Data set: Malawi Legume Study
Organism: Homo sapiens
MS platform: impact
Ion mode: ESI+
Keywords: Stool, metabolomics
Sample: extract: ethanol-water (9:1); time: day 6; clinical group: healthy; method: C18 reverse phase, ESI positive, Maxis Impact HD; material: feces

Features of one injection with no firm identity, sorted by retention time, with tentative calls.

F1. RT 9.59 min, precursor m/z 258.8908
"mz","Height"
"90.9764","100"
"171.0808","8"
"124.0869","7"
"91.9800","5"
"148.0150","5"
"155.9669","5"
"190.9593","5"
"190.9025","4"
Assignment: Likely inorganic or metal-containing ion.

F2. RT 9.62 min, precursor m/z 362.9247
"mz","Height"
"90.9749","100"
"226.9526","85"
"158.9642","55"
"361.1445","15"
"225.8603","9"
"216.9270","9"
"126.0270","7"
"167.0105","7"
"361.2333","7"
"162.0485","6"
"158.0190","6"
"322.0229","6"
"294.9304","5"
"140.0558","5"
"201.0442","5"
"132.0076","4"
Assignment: Likely inorganic or metal-containing ion.

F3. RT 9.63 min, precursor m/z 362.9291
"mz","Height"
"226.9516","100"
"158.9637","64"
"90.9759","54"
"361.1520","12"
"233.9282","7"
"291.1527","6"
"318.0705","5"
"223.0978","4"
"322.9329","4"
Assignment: Likely inorganic or metal-containing ion.
